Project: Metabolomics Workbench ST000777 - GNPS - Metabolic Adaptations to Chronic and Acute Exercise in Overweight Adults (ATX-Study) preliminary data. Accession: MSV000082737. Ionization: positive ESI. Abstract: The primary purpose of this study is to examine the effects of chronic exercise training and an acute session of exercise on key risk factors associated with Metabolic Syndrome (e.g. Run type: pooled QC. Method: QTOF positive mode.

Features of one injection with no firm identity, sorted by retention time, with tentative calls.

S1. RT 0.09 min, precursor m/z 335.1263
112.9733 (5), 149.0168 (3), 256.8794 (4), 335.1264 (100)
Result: Ion formula C19H20NaO4+; adduct and structure open. This ion alone may not settle the call.

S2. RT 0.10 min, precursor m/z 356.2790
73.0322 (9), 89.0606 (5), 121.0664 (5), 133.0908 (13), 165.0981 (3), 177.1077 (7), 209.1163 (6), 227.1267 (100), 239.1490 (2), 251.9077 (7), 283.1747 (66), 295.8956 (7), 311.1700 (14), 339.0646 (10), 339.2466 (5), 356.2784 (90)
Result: Best ion formula, uncertain: C20H38NO4+. This spectrum alone may not be enough to confirm it. Confidence 0.75.
Peak formulas, by exact mass: 227.1267 C12H19O4+; 356.2784 C20H38NO4+ precursor
Candidates for C20H34O4 [M+NH4]+, with the chance of each: CC(C)(C)CC(C)(C)c1ccc(OCCOCCOCCO)cc1, p=0.43; something else, p=0.57

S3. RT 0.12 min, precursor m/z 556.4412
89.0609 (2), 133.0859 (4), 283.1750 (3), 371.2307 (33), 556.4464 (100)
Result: Best ion formula, uncertain: C28H62NO9+. This spectrum alone may not be enough to confirm it.

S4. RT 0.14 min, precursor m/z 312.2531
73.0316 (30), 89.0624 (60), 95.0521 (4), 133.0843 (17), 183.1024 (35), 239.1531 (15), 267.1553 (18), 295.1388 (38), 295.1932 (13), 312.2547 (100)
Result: Ion formula C18H34NO3+; adduct and structure open. This scan alone may not settle the call.

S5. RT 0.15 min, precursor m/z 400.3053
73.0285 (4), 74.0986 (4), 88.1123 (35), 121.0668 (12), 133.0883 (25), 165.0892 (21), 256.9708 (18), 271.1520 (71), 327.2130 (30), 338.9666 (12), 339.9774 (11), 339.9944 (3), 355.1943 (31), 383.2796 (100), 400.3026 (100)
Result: Losses from the precursor: NH3 to 383.2796. Small ions: 88.1123 C5H14N+. No formula scored well. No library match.

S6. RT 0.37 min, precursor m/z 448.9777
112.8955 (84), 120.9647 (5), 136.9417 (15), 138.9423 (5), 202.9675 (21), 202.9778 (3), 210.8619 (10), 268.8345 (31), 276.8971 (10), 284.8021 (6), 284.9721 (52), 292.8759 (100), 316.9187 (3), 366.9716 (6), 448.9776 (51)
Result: Likely inorganic or metal-containing ion. Confidence 0.80.

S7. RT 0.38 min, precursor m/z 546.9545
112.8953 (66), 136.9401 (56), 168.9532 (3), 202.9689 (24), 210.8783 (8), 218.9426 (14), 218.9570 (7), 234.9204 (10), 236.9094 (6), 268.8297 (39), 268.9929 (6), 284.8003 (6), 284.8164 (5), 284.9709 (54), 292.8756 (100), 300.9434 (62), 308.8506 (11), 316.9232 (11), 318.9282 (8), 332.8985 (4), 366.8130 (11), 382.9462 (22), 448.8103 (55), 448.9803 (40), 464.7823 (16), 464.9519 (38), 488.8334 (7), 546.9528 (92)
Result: Likely inorganic or metal-containing ion. Confidence 0.80.

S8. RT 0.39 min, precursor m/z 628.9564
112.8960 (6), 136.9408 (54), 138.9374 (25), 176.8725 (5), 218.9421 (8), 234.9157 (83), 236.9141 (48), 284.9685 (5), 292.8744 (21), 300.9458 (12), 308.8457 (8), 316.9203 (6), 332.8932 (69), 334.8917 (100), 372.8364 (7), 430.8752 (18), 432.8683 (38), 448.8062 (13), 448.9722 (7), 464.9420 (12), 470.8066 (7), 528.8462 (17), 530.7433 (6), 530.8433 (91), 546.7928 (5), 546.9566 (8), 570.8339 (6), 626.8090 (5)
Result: Likely inorganic or metal-containing ion. Confidence 0.80.

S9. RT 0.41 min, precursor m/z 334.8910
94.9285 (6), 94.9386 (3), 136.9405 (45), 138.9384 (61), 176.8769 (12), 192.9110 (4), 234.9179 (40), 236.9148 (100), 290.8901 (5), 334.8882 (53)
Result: Likely inorganic or metal-containing ion. Confidence 0.80.

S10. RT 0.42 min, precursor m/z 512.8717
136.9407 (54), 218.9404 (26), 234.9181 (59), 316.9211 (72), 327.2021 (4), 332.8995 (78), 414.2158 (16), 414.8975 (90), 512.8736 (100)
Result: Likely inorganic or metal-containing ion. Confidence 0.80.

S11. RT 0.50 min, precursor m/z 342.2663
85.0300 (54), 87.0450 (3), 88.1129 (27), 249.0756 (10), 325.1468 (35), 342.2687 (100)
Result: Small ions: 88.1129 C5H14N+, 87.0450 C4H7O2+. No formula scored well. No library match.

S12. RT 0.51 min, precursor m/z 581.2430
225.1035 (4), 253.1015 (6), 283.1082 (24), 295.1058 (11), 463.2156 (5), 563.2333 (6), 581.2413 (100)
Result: Losses from the precursor: H2O to 563.2333. Candidate ion formulas, none certain: C30H37N4O6S+ 0.16. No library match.

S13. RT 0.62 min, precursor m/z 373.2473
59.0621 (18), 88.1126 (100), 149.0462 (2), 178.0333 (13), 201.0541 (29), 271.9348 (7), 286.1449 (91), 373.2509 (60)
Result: Small ions: 88.1126 C5H14N+. Candidate ion formulas, none certain: C22H33N2O3+ 0.41. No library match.

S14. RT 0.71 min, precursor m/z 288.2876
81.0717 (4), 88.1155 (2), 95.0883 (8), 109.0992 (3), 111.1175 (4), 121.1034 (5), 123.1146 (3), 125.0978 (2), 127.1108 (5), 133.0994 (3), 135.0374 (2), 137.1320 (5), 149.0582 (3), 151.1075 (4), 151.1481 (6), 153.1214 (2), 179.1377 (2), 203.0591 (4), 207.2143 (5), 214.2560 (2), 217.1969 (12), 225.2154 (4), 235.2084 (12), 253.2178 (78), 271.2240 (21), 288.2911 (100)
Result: No formula scored well. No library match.

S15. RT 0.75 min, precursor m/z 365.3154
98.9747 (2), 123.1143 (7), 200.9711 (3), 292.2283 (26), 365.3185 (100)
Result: Best ion formula, uncertain: C22H41N2O2+. Confidence 0.90.
Peak formulas, by exact mass: 292.2283 C18H30NO2+ (C4H11N lost); 365.3185 C22H41N2O2+ precursor
Candidates for C22H40N2O2 [M+H]+, with the chance of each: CC(C)C1C(=O)N(C2CC(C)(C)NC(C)(C)C2)C(=O)C1CCC(C)(C)C, p=0.10; CCC(C)(CC)C1C(=O)N(C2CC(C)(C)NC(C)(C)C2)C(=O)C1C(C)C, p=0.03; something else, p=0.87

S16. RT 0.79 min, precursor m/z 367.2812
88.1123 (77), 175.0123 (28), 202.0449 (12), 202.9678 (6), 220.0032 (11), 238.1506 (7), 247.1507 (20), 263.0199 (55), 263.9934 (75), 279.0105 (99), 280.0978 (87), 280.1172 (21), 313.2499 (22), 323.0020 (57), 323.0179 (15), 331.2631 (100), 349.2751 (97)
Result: Losses from the precursor: 3 H2O to 313.2499. Small ions: 88.1123 C5H14N+. No formula scored well. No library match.

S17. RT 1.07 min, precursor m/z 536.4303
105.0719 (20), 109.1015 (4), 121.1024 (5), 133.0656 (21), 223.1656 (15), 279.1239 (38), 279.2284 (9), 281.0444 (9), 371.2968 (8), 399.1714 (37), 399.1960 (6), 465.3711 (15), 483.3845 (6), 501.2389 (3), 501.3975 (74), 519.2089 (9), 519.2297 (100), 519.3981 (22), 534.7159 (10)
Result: Best ion formula, uncertain: C32H58NO5+.

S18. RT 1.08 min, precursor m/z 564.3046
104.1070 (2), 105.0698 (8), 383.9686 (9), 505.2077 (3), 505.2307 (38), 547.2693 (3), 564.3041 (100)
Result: A weak lead: LPC 20:5, C28H48NO7P, [M+Na]+. Confidence 0.62.
Peak formulas, by exact mass: 104.1070 C5H14NO+; 105.0698 C8H9+; 505.2307 C25H39NaO7P+ (C3H9N lost); 564.3041 C28H48NNaO7P+ precursor

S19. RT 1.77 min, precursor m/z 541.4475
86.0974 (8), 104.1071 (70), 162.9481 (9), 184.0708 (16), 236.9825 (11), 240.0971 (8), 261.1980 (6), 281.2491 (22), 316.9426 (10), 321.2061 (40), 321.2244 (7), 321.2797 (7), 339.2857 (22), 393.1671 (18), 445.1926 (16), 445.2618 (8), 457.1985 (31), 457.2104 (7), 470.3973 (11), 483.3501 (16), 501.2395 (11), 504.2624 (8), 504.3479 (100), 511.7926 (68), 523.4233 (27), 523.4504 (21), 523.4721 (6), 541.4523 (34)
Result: Best ion formula, uncertain: C32H61O6+. This ion alone may not settle the call.
